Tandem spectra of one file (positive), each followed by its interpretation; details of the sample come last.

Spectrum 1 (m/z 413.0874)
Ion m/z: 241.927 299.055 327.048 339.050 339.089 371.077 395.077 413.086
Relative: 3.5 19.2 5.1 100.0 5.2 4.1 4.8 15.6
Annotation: Likely formula C21H16O9 ([M+H]+, ion C21H17O9+). Elutes at 3.7 min.
Peak formulas, by exact mass: 299.055 C16H11O6+ | 339.050 C18H11O7+ (C3H6O2 lost) | 371.077 C19H15O8+ (C2H2O lost) | 395.077 C21H15O8+ (H2O lost) | 413.086 precursor

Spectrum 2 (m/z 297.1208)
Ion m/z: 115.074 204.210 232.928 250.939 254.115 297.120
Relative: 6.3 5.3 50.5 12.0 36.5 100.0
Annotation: Tentative composition C15H18N2NaO3+. This scan alone may not settle the call. Elutes at 3.5 min.

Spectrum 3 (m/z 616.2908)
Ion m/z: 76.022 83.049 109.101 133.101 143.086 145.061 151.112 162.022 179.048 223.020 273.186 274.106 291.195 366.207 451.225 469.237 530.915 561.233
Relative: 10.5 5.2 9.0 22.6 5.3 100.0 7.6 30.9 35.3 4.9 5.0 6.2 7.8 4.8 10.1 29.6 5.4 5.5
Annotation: Likely formula C28H45N3O10S ([M+H]+, ion C28H46N3O10S+). This scan alone may not settle the call. Elutes at 3.7 min.
Peak formulas, by exact mass: 76.022 C2H6NS+ | 83.049 C5H7O+ | 109.101 C8H13+ | 133.101 C10H13+ | 143.086 C11H11+ | 145.061 C5H9N2O3+ | 151.112 C10H15O+ | 162.022 C5H8NO3S+ | 223.020 C5H7N2O8+ | 273.186 C18H25O2+ | 274.106 C7H20N3O6S+ | 291.195 C18H27O3+ | 469.237 C23H37N2O6S+

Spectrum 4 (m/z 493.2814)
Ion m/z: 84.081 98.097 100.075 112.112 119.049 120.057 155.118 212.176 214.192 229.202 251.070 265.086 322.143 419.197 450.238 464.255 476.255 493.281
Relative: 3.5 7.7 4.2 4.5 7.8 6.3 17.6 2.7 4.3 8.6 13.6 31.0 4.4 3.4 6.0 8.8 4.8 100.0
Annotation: Tentatively O=C1C2c3cc(ccc3OC2c2ccc(O)cc2)C2CC(O)=NCCCN1CCCCNCCCN2 or a related isomer (C28H36N4O4, [M+H]+). Elutes at 3.8 min.
Possible structures for C28H36N4O4 [M+H]+ (probability): O=C1C2c3cc(ccc3OC2c2ccc(O)cc2)C2CC(O)=NCCCN1CCCCNCCCN2, p=35% | O=C1CC2NCCCNCCCCN(CCCN1)C(=O)C=Cc1ccc(O)c(c1)Oc1ccc2cc1, p=12% | O=C1CC2NCCCNCCCCN(CCCN1)C(=O)C1c3c(cccc32)OC1c1ccc(O)cc1, p=11% | O=C1CC2NCCCCNCCCN(CCCN1)C(=O)C1c3cc2ccc3OC1c1ccc(O)cc1, p=6% | not listed, p=36%
Peak formulas, by exact mass: 84.081 C5H10N+ | 98.097 C6H12N+ | 100.075 C5H10NO+ | 112.112 C7H14N+ | 119.049 C8H7O+ | 120.057 C8H8O+• | 155.118 C8H15N2O+ | 212.176 C11H22N3O+ | 214.192 C11H24N3O+ | 229.202 C11H25N4O+ | 251.070 C16H11O3+ | 265.086 C17H13O3+ | 322.143 C20H20NO3+ | 419.197 C25H27N2O4+ (C3H10N2 lost) | 450.238 C26H32N3O4+ (C2H5N lost) | 464.255 C27H34N3O4+ (CH3N lost) | 476.255 C28H34N3O4+ (NH3 lost) | 493.281 precursor

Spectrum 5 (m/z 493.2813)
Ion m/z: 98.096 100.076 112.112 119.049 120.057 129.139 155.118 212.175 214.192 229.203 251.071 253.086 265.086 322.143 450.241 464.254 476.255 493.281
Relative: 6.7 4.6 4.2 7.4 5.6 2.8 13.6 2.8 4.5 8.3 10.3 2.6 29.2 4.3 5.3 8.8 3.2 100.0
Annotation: Tentatively O=C1C2c3cc(ccc3OC2c2ccc(O)cc2)C2CC(O)=NCCCN1CCCCNCCCN2 or a related isomer (C28H36N4O4, [M+H]+). Elutes at 3.9 min.
Possible structures for C28H36N4O4 [M+H]+ (probability): O=C1C2c3cc(ccc3OC2c2ccc(O)cc2)C2CC(O)=NCCCN1CCCCNCCCN2, p=35% | O=C1CC2NCCCNCCCCN(CCCN1)C(=O)C=Cc1ccc(O)c(c1)Oc1ccc2cc1, p=12% | O=C1CC2NCCCNCCCCN(CCCN1)C(=O)C1c3c(cccc32)OC1c1ccc(O)cc1, p=11% | O=C1CC2NCCCCNCCCN(CCCN1)C(=O)C1c3cc2ccc3OC1c1ccc(O)cc1, p=6% | not listed, p=36%
Peak formulas, by exact mass: 98.096 C6H12N+ | 100.076 C5H10NO+ | 112.112 C7H14N+ | 119.049 C8H7O+ | 120.057 C8H8O+• | 129.139 C7H17N2+ | 155.118 C8H15N2O+ | 212.175 C11H22N3O+ | 214.192 C11H24N3O+ | 229.203 C11H25N4O+ | 251.071 C16H11O3+ | 253.086 C16H13O3+ | 265.086 C17H13O3+ | 322.143 C20H20NO3+ | 450.241 C26H32N3O4+ (C2H5N lost) | 464.254 C27H34N3O4+ (CH3N lost) | 476.255 C28H34N3O4+ (NH3 lost) | 493.281 precursor

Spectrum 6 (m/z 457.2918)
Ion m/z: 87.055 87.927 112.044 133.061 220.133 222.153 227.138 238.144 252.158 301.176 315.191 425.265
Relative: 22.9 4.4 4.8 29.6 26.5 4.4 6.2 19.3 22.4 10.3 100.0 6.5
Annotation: Likely formula C23H40N2O7 ([M+H]+, ion C23H41N2O7+). Elutes at 3.7 min.
Peak formulas, by exact mass: 87.055 C3H7N2O+ | 133.061 C4H9N2O3+ | 220.133 C13H18NO2+ | 238.144 C13H20NO3+ | 301.176 C14H25N2O5+ | 315.191 C15H27N2O5+ | 425.265 C22H37N2O6+ (CH4O lost)

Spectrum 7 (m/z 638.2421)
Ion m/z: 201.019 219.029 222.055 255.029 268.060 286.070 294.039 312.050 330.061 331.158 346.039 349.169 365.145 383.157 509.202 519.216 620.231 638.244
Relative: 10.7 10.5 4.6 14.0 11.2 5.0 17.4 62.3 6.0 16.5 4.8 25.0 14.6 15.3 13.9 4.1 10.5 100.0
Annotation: Precursor loses H2O to 620.231. Tentative formulas, best first: C25H40N3O16+ (score 0.13, explains 100%). Elutes at 3.9 min.

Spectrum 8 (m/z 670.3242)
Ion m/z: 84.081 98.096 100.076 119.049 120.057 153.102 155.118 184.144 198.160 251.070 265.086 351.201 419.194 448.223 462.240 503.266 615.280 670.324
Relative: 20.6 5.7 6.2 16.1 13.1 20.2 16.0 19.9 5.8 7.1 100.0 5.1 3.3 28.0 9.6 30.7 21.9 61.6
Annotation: Low-mass fragments fit 155.118 C8H15N2O+, 153.102 C8H13N2O+, 100.076 C5H10NO+, 98.096 C6H12N+, 84.081 C5H10N+. Possible markers: 84.081 (lysine or pipecolate immonium). Tentative formulas, best first: C37H44N5O7+ (score 0.19, explains 100%). Elutes at 3.5 min.

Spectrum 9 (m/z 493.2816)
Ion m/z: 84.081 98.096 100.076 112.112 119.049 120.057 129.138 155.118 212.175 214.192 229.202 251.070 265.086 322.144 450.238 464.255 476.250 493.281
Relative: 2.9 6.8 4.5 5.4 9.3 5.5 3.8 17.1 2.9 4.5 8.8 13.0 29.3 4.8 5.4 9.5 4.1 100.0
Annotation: Tentatively O=C1C2c3cc(ccc3OC2c2ccc(O)cc2)C2CC(O)=NCCCN1CCCCNCCCN2 or a related isomer (C28H36N4O4, [M+H]+). Elutes at 3.6 min.
Possible structures for C28H36N4O4 [M+H]+ (probability): O=C1C2c3cc(ccc3OC2c2ccc(O)cc2)C2CC(O)=NCCCN1CCCCNCCCN2, p=35% | O=C1CC2NCCCNCCCCN(CCCN1)C(=O)C=Cc1ccc(O)c(c1)Oc1ccc2cc1, p=12% | O=C1CC2NCCCNCCCCN(CCCN1)C(=O)C1c3c(cccc32)OC1c1ccc(O)cc1, p=11% | O=C1CC2NCCCCNCCCN(CCCN1)C(=O)C1c3cc2ccc3OC1c1ccc(O)cc1, p=6% | not listed, p=36%
Peak formulas, by exact mass: 84.081 C5H10N+ | 98.096 C6H12N+ | 100.076 C5H10NO+ | 112.112 C7H14N+ | 119.049 C8H7O+ | 120.057 C8H8O+• | 129.138 C7H17N2+ | 155.118 C8H15N2O+ | 212.175 C11H22N3O+ | 214.192 C11H24N3O+ | 229.202 C11H25N4O+ | 251.070 C16H11O3+ | 265.086 C17H13O3+ | 322.144 C20H20NO3+ | 450.238 C26H32N3O4+ (C2H5N lost) | 464.255 C27H34N3O4+ (CH3N lost) | 493.281 precursor

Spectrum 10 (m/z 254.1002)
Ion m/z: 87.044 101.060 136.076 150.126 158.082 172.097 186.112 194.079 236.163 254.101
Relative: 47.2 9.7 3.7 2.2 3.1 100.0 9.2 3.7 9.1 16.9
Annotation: Tentatively 2-[acetyl(2-acetyloxyethyl)amino]ethyl acetate, CC(=O)OCCN(CCOC(C)=O)C(C)=O (C10H17NO5, [M+Na]+). Elutes at 3.5 min.
Possible structures for C10H17NO5 [M+Na]+ (probability): 2-[acetyl(2-acetyloxyethyl)amino]ethyl acetate, CC(=O)OCCN(CCOC(C)=O)C(C)=O, p=65% | not listed, p=35%
Peak formulas, by exact mass: 87.044 C4H7O2+ | 101.060 C5H9O2+ | 172.097 C8H14NO3+ (C2H3NaO2 lost) | 186.112 C9H16NO3+ (CHNaO2 lost) | 254.101 precursor

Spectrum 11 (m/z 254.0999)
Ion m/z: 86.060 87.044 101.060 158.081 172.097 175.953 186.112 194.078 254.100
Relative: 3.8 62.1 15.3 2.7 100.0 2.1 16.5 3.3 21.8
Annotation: Tentatively 2-[acetyl(2-acetyloxyethyl)amino]ethyl acetate, CC(=O)OCCN(CCOC(C)=O)C(C)=O (C10H17NO5, [M+Na]+). Elutes at 3.7 min.
Possible structures for C10H17NO5 [M+Na]+ (probability): 2-[acetyl(2-acetyloxyethyl)amino]ethyl acetate, CC(=O)OCCN(CCOC(C)=O)C(C)=O, p=65% | not listed, p=35%
Peak formulas, by exact mass: 87.044 C4H7O2+ | 101.060 C5H9O2+ | 172.097 C8H14NO3+ (C2H3NaO2 lost) | 186.112 C9H16NO3+ (CHNaO2 lost) | 254.100 precursor

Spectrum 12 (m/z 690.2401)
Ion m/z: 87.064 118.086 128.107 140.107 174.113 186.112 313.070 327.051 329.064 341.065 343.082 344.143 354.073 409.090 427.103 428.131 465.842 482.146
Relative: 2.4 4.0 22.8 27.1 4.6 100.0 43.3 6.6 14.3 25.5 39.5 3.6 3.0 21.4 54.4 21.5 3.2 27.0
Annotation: Low-mass fragments fit 140.107 C8H14NO+, 128.107 C7H14NO+. Elutes at 3.7 min.

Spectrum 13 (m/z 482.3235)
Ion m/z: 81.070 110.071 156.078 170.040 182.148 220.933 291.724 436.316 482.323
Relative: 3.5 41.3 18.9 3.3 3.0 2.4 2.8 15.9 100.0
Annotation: Tentative composition C25H44N3O6+. Class: Carboxylic acids and derivatives. Elutes at 3.6 min.
Peak formulas, by exact mass: 81.070 C6H9+ | 110.071 C5H8N3+ | 156.078 C6H10N3O2+ | 436.316 C24H42N3O4+ (CH2O2 lost) | 482.323 precursor

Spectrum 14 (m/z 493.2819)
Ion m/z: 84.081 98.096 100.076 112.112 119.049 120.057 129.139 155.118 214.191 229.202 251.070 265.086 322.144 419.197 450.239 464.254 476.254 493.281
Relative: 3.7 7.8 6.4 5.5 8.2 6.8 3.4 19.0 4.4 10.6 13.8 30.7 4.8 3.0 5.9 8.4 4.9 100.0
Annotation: Tentatively O=C1C2c3cc(ccc3OC2c2ccc(O)cc2)C2CC(O)=NCCCN1CCCCNCCCN2 or a related isomer (C28H36N4O4, [M+H]+). Elutes at 3.5 min.
Possible structures for C28H36N4O4 [M+H]+ (probability): O=C1C2c3cc(ccc3OC2c2ccc(O)cc2)C2CC(O)=NCCCN1CCCCNCCCN2, p=35% | O=C1CC2NCCCNCCCCN(CCCN1)C(=O)C=Cc1ccc(O)c(c1)Oc1ccc2cc1, p=12% | O=C1CC2NCCCNCCCCN(CCCN1)C(=O)C1c3c(cccc32)OC1c1ccc(O)cc1, p=11% | O=C1CC2NCCCCNCCCN(CCCN1)C(=O)C1c3cc2ccc3OC1c1ccc(O)cc1, p=6% | not listed, p=36%
Peak formulas, by exact mass: 84.081 C5H10N+ | 98.096 C6H12N+ | 100.076 C5H10NO+ | 112.112 C7H14N+ | 119.049 C8H7O+ | 120.057 C8H8O+• | 129.139 C7H17N2+ | 155.118 C8H15N2O+ | 214.191 C11H24N3O+ | 229.202 C11H25N4O+ | 251.070 C16H11O3+ | 265.086 C17H13O3+ | 322.144 C20H20NO3+ | 419.197 C25H27N2O4+ (C3H10N2 lost) | 450.239 C26H32N3O4+ (C2H5N lost) | 464.254 C27H34N3O4+ (CH3N lost) | 476.254 C28H34N3O4+ (NH3 lost) | 493.281 precursor

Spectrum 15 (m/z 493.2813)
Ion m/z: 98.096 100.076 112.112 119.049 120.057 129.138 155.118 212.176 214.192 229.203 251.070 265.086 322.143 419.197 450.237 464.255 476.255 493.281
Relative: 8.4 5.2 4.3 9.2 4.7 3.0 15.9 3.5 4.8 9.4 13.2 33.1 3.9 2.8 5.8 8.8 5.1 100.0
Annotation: Tentatively O=C1C2c3cc(ccc3OC2c2ccc(O)cc2)C2CC(O)=NCCCN1CCCCNCCCN2 or a related isomer (C28H36N4O4, [M+H]+). Class: 2-arylbenzofuran flavonoids. Elutes at 3.7 min.
Possible structures for C28H36N4O4 [M+H]+ (probability): O=C1C2c3cc(ccc3OC2c2ccc(O)cc2)C2CC(O)=NCCCN1CCCCNCCCN2, p=35% | O=C1CC2NCCCNCCCCN(CCCN1)C(=O)C=Cc1ccc(O)c(c1)Oc1ccc2cc1, p=12% | O=C1CC2NCCCNCCCCN(CCCN1)C(=O)C1c3c(cccc32)OC1c1ccc(O)cc1, p=11% | O=C1CC2NCCCCNCCCN(CCCN1)C(=O)C1c3cc2ccc3OC1c1ccc(O)cc1, p=6% | not listed, p=36%
Peak formulas, by exact mass: 98.096 C6H12N+ | 100.076 C5H10NO+ | 112.112 C7H14N+ | 119.049 C8H7O+ | 120.057 C8H8O+• | 129.138 C7H17N2+ | 155.118 C8H15N2O+ | 212.176 C11H22N3O+ | 214.192 C11H24N3O+ | 229.203 C11H25N4O+ | 251.070 C16H11O3+ | 265.086 C17H13O3+ | 322.143 C20H20NO3+ | 419.197 C25H27N2O4+ (C3H10N2 lost) | 450.237 C26H32N3O4+ (C2H5N lost) | 464.255 C27H34N3O4+ (CH3N lost) | 476.255 C28H34N3O4+ (NH3 lost) | 493.281 precursor

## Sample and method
Organism or sample type: Zea mays, Bacillus subtilis
Acquired on: Q-Exactive
Preparation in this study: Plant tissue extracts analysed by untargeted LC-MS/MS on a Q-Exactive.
Material: sprout
Time: time point T4
Study: Corn Time Laps II
